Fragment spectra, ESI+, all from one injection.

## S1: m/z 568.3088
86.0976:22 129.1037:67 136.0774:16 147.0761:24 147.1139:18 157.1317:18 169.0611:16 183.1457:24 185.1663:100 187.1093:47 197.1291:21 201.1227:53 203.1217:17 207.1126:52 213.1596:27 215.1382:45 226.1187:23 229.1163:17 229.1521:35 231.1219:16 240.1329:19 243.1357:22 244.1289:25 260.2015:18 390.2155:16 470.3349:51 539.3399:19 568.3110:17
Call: Best ion formula, uncertain: C28H43N5NaO6+. This ion alone may not settle the call. RT = 235 s.
Peaks:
- 147.0761 = C5H11N2O3+
- 183.1457 = C8H20N2NaO+
- 187.1093 = C11H16NaO+
- 201.1227 = C9H17N2O3+
- 215.1382 = C10H19N2O3+
- 229.1521 = C9H22N2NaO3+
- 240.1329 = C11H18N3O3+
- 260.2015 = C17H26NO+
- 568.3110 = C28H43N5NaO6+ precursor

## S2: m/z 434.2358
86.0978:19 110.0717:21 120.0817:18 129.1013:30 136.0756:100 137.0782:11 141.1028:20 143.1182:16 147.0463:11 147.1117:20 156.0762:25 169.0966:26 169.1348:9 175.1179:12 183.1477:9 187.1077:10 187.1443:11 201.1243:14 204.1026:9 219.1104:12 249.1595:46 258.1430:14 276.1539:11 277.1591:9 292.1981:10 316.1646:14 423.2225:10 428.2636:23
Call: By mass alone: 147.1117 C6H15N2O2+, 143.1182 C7H15N2O+, 136.0756 C8H10NO+. RT = 240 s

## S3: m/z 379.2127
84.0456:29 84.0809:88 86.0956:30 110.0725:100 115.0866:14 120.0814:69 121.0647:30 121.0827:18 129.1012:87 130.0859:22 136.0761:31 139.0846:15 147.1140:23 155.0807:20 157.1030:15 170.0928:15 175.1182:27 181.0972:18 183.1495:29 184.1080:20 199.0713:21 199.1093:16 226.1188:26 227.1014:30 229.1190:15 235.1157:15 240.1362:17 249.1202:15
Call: By mass alone: 136.0761 C8H10NO+, 121.0647 C8H9O+, 120.0814 C8H10N+, 115.0866 C5H11N2O+, 86.0956 C5H12N+, 84.0809 C5H10N+. RT = 234 s

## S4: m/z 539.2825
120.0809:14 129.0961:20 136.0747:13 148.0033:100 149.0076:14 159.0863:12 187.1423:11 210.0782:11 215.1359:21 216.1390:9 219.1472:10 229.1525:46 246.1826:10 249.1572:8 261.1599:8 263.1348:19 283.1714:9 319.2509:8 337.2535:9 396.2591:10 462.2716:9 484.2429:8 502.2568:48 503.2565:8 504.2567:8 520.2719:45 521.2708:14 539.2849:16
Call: Best ion formula, uncertain: C26H45NNaO7S+. What was isolated is the M+1 isotope of that ion. RT = 250 s

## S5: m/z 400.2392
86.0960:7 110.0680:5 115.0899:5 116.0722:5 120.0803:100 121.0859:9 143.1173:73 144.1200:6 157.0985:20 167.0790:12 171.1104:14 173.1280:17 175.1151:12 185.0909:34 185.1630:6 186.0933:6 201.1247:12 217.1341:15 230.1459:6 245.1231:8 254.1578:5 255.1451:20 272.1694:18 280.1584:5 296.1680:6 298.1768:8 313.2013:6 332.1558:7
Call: By mass alone: 120.0803 C8H10N+, 86.0960 C5H12N+. RT = 251 s

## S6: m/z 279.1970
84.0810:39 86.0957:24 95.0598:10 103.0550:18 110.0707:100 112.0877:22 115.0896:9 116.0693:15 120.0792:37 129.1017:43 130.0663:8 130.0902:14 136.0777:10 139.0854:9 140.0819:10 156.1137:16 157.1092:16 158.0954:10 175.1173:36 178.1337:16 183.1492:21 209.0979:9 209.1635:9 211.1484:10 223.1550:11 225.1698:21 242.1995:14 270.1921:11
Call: Not annotated. RT = 228 s

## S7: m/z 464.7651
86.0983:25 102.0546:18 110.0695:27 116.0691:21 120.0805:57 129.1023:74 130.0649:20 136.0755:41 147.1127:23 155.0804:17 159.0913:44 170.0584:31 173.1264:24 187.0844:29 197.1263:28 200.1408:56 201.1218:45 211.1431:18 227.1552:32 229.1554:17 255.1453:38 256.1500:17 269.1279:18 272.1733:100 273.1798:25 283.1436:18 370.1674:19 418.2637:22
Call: By mass alone: 159.0913 C10H11N2+, 136.0755 C8H10NO+, 130.0649 C9H8N+, 129.1023 C6H13N2O+, 120.0805 C8H10N+, 102.0546 C4H8NO2+. RT = 239 s

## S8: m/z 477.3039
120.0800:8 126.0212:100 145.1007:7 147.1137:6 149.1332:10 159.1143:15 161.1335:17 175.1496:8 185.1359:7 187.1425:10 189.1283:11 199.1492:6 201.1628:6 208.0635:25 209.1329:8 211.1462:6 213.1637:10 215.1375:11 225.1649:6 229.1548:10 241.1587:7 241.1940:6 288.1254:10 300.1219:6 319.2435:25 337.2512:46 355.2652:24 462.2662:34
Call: By mass alone: 145.1007 C11H13+, 120.0800 C8H10N+. RT = 247 s

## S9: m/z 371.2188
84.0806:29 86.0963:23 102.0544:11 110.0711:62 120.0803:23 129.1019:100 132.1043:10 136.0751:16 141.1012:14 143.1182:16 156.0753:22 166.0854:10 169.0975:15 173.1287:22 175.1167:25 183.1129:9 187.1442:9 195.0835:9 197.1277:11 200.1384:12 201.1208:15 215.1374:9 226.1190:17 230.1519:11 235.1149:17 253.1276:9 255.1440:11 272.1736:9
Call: By mass alone: 156.0753 C6H10N3O2+, 143.1182 C7H15N2O+, 120.0803 C8H10N+, 102.0544 C4H8NO2+, 86.0963 C5H12N+, 84.0806 C5H10N+. RT = 228 s

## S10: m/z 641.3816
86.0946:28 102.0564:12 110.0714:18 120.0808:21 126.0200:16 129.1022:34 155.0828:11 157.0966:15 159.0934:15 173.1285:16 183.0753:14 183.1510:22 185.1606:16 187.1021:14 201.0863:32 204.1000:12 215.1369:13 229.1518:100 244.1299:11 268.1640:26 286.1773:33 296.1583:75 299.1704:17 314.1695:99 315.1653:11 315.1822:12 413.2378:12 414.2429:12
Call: Best ion formula, uncertain: C30H53N6O9+. RT = 257 s.
Peaks:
- 110.0714 = C5H8N3+
- 120.0808 = C8H10N+
- 129.1022 = C6H13N2O+
- 157.0966 = C7H13N2O2+
- 173.1285 = C8H17N2O2+
- 183.0753 = C8H11N2O3+
- 268.1640 = C13H22N3O3+
- 296.1583 = C14H22N3O4+
- 314.1695 = C14H24N3O5+
- 413.2378 = C19H33N4O6+
- 414.2429 = C16H36N3O9+

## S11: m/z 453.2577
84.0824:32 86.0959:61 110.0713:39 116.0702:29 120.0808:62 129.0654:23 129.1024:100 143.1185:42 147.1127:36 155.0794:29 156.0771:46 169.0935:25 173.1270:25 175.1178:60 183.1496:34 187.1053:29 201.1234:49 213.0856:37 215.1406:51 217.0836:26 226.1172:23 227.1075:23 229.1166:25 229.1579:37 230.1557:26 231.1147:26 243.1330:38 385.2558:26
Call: By mass alone: 129.1024 C6H13N2O+, 129.0654 C5H9N2O2+, 120.0808 C8H10N+, 116.0702 C5H10NO2+, 86.0959 C5H12N+. RT = 237 s

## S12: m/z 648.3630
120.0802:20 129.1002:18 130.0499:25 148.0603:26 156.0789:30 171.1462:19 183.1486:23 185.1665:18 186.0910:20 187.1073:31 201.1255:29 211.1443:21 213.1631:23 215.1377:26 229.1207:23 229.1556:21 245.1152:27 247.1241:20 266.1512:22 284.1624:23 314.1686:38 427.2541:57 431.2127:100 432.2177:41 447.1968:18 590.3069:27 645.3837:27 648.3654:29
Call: By mass alone: 130.0499 C5H8NO3+, 120.0802 C8H10N+. RT = 237 s

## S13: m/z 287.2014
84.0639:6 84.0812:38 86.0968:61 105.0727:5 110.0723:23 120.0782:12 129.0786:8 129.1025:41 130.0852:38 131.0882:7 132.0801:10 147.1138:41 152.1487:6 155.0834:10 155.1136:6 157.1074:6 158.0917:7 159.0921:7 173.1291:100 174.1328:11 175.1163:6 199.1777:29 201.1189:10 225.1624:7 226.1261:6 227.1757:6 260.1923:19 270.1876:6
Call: By mass alone: 86.0968 C5H12N+, 84.0812 C5H10N+. RT = 238 s

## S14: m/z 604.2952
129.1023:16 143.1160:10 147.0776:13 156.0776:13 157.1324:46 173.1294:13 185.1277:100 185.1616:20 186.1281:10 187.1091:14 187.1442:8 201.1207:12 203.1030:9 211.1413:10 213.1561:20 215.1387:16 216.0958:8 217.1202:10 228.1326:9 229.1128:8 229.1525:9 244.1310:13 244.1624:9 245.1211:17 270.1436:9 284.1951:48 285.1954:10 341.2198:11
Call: Best ion formula, uncertain: C27H43N5NaO9+. This ion alone may not settle the call. RT = 227 s.
Peaks:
- 129.1023 = C6H13N2O+
- 147.0776 = C8H12NaO+
- 156.0776 = C9H11NNa+
- 157.1324 = C8H17N2O+
- 185.1277 = C9H17N2O2+
- 187.1091 = C11H16NaO+
- 201.1207 = C7H18N2NaO3+
- 211.1413 = C9H20N2NaO2+
- 213.1561 = C9H22N2NaO2+
- 228.1326 = C10H18N3O3+
- 229.1128 = C5H17N4O6+
- 244.1624 = C9H23N3NaO3+
- 245.1211 = C7H18N4NaO4+
- 270.1436 = C12H20N3O4+
- 285.1954 = C18H25N2O+

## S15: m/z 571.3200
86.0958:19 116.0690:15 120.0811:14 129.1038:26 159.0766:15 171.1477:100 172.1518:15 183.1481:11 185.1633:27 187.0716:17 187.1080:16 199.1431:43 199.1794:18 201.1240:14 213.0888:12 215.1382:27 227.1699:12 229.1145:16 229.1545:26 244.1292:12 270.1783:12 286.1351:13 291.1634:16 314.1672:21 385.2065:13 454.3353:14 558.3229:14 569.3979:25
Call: By mass alone: 120.0811 C8H10N+, 86.0958 C5H12N+. RT = 240 s

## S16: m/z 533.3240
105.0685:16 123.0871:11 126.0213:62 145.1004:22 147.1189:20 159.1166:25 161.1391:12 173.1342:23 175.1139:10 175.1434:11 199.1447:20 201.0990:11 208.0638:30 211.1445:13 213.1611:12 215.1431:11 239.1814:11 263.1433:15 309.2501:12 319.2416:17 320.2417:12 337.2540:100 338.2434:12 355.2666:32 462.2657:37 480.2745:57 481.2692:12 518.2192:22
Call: [M+NH4]+ of C26H45NO7S; probably taurohyocholic acid, CC(CCC(=O)NCCS(=O)(=O)O)C1CCC2C3C(O)C(O)C4CC(O)CCC4(C)C3CCC12C or a near isomer. Class: Steroids and steroid derivatives. RT = 246 s.
Peaks:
- 105.0685 = C8H9+
- 126.0213 = C2H8NO3S+
- 145.1004 = C11H13+
- 147.1189 = C8H19S+
- 159.1166 = C12H15+
- 173.1342 = C10H21S+
- 175.1139 = C9H19OS+
- 175.1434 = C8H19N2O2+
- 208.0638 = C7H14NO4S+
- 211.1445 = C11H19N2O2+
- 215.1431 = C15H19O+
- 239.1814 = C15H27S+
- 263.1433 = C19H19O+
- 320.2417 = C16H34NO5+
- 337.2540 = C21H37OS+
- 338.2434 = C20H34O4+•
- 355.2666 = C21H39O2S+
- 462.2657 = C26H40NO4S+ loss of H9NO3
- 480.2745 = C26H42NO5S+ loss of 2 H2O + NH3
- 481.2692 = C25H41N2O5S+ loss of CH8O2
Possible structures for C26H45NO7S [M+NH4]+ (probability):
- taurohyocholic acid, CC(CCC(=O)NCCS(=O)(=O)O)C1CCC2C3C(O)C(O)C4CC(O)CCC4(C)C3CCC12C 0.26
- CC(CCC(=O)NCCS(=O)(=O)O)C1CCC2C3(O)CCC4CC(O)CCC4(C)C3CC(O)C12C 0.15
- CC(CCC(=O)NCCS(=O)(=O)O)C1CCC2C3C(O)CC4CC(O)CCC4(C)C3(O)CCC12C 0.05
- not listed 0.54

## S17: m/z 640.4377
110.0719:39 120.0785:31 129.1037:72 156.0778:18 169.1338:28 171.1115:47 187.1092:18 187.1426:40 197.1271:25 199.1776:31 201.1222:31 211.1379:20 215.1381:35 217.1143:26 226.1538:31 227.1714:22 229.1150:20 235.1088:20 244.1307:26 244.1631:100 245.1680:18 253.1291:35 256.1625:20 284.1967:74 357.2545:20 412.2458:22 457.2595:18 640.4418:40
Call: Ion C31H58N7O7+, likely [M+H]+ of C31H57N7O7; structure open. This scan alone may not settle the call. RT = 228 s.
Peaks:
- 169.1338 = C9H17N2O+
- 171.1115 = C8H15N2O2+
- 187.1092 = C11H13N3+•
- 187.1426 = C9H19N2O2+
- 197.1271 = C10H17N2O2+
- 201.1222 = C9H17N2O3+
- 215.1381 = C10H19N2O3+
- 226.1538 = C11H20N3O2+
- 229.1150 = C8H15N5O3+•
- 235.1088 = C15H13N3+•
- 253.1291 = C11H17N4O3+
- 256.1625 = C10H20N6O2+•
- 284.1967 = C14H26N3O3+
- 357.2545 = C22H33N2O2+
- 412.2458 = C22H36O7+•
- 640.4418 = C31H58N7O7+ precursor

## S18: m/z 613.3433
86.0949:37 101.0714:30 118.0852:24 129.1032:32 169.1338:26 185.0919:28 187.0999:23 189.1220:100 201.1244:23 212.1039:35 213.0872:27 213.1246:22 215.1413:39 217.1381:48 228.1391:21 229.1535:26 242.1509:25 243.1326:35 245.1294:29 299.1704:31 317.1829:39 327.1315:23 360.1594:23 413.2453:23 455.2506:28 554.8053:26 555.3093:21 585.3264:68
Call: By mass alone: 169.1338 C9H17N2O+, 118.0852 C5H12NO2+, 101.0714 C4H9N2O+. RT = 237 s

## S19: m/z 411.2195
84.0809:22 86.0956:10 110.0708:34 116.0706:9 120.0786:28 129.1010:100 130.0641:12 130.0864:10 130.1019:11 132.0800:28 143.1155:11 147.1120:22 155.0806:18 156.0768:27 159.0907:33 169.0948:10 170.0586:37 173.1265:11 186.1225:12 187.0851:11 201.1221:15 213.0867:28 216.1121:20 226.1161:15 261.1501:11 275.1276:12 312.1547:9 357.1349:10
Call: By mass alone: 159.0907 C10H11N2+, 147.1120 C6H15N2O2+, 132.0800 C9H10N+, 130.0864 C6H12NO2+, 130.0641 C9H8N+, 116.0706 C5H10NO2+, 86.0956 C5H12N+, 84.0809 C5H10N+. RT = 231 s

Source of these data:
Organism or sample type: Mus musculus
Instrument: maXis
Preparation in this study: Frozen tissue extracted with methanol-water (7:3), sulfadimethoxine internal standard; reverse phase C18 LC, ESI positive, maXis Impact HD QTOF.
Background: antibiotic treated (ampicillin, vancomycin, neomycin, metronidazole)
Health: healthy
Method: C18 reverse phase, ESI positive, maXis Impact HD
Treatment: vehicle gavage
Material: duodenum
Extract: methanol-water (7:3)
Project: Antibiotic Mice All Tissue
Tags: Antibiotics, Bile Acids, Mice tissue
